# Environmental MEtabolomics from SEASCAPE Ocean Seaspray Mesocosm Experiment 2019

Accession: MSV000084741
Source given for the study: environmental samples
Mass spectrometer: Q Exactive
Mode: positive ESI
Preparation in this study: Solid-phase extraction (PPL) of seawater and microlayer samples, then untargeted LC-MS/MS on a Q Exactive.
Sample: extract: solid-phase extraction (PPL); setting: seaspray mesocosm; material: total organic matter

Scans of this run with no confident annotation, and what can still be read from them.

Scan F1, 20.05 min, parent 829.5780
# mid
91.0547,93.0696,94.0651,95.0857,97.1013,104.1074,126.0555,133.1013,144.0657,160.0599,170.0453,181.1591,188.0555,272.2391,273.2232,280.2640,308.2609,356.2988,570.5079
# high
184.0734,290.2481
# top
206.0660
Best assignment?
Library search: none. No confident formula. Small ions: 144.0657 C6H10NO3+, 133.1013 C10H13+, 104.1074 C5H14NO+, 97.1013 C7H13+, 95.0857 C7H11+, 94.0651 C6H8N+, 93.0696 C7H9+.

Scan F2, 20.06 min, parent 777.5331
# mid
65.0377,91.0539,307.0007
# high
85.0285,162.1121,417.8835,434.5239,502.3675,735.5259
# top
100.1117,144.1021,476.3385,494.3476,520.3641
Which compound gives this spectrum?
Best ion formula, uncertain: C39H78NaO13+. Another ion of the same compound would help confirm this.

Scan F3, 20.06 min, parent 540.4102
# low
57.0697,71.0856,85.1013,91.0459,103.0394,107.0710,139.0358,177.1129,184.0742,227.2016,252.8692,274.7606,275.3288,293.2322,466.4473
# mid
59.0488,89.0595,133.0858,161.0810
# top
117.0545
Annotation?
[M+NH4]+ of C27H54O9; probably CCCCCCCCCCCCOCCOCCOCCOCCOCCOCCOCC(=O)OC or a near isomer. Class: Carboxylic acids and derivatives.
Peak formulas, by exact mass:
  m/z 59.0488 C3H7O+
  m/z 71.0856 C5H11+
  m/z 89.0595 C4H9O2+
  m/z 107.0710 C4H11O3+
  m/z 117.0545 C5H9O3+
  m/z 133.0858 C6H13O3+
  m/z 161.0810 C7H13O4+
Candidates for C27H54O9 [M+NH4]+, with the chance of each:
  CCCCCCCCCCCCOCCOCCOCCOCCOCCOCCOCC(=O)OC (0.75)
  none of these (0.25)
